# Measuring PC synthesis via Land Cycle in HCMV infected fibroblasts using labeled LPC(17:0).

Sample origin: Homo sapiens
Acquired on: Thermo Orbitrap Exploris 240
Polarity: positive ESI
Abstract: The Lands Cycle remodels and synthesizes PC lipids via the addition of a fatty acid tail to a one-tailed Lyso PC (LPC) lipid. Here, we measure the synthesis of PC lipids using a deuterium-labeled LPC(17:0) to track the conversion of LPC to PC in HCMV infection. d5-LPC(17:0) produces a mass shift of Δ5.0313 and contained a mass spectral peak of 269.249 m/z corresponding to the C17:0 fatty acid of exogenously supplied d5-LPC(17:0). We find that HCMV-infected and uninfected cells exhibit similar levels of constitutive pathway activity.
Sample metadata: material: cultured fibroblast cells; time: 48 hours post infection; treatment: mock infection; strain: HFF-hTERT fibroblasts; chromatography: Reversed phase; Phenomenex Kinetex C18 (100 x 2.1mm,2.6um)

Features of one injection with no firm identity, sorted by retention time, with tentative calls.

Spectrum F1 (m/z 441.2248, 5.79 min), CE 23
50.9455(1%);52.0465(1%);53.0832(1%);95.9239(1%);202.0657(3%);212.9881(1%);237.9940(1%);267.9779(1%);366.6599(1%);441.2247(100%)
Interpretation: Ion formula probably C24H34NaO6+. A better scan would help confirm this. The spectrum may be mixed.

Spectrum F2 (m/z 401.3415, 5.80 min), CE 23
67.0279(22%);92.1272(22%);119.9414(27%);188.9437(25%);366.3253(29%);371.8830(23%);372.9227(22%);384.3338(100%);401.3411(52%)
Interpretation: Composition C27H45O2+; not identified further. A better scan would help confirm this. Much of the strong signal is not assigned to this ion.

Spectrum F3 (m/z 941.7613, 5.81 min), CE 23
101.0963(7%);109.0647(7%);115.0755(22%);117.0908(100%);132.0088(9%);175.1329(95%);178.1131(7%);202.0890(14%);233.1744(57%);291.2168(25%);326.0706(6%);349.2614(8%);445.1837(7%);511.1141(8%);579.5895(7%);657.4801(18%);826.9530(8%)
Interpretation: No confident formula. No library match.

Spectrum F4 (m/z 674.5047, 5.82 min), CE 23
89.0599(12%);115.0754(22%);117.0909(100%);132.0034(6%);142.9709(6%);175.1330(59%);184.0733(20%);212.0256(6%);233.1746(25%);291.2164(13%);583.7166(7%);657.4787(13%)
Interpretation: [M+NH4]+ of C33H68O12; best candidate, uncertain: PPG (11), CC(O)COC(C)COC(C)COC(C)COC(C)COC(C)COC(C)COC(C)COC(C)COC(C)COC(C)CO.
Candidates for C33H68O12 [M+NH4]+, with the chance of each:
- PPG (11), CC(O)COC(C)COC(C)COC(C)COC(C)COC(C)COC(C)COC(C)COC(C)COC(C)COC(C)CO, p=0.68
- something else, p=0.32
Fragment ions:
- 89.0599: C4H9O2+
- 115.0754: C6H11O2+
- 117.0909: C6H13O2+
- 175.1330: C9H19O3+
- 184.0733: C9H12O4+•
- 233.1746: C12H25O4+
- 291.2164: C15H31O5+
- 657.4787: C33H69O12+ (NH3 lost)

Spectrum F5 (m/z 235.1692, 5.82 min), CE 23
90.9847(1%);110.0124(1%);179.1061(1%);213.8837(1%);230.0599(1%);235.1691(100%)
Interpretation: Ion C15H23O2+, likely [M+H]+ of C15H22O2; structure open.

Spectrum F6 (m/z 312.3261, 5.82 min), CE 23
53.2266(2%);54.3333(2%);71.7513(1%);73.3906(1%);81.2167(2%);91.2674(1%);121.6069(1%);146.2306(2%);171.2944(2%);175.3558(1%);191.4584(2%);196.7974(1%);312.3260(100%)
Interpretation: Ion formula probably C20H42NO+. A better scan would help confirm this.

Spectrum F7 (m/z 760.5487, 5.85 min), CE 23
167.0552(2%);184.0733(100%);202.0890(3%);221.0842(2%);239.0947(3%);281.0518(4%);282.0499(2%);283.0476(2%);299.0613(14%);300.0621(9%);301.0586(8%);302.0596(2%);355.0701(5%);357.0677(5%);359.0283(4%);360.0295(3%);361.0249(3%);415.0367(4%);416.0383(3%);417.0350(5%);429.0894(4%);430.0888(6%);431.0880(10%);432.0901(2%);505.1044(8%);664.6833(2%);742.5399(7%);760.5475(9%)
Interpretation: Ion formula probably C41H79NO9P+. The spectrum may be mixed.
Fragment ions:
- 184.0733: C5H15NO4P+
- 300.0621: C12H15NO6P+
- 742.5399: C41H77NO8P+ (H2O lost)
- 760.5475: C41H79NO9P+ (precursor)

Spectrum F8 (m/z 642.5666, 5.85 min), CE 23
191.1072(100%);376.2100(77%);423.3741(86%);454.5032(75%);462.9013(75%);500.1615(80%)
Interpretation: Ion formula probably C38H76NO6+.
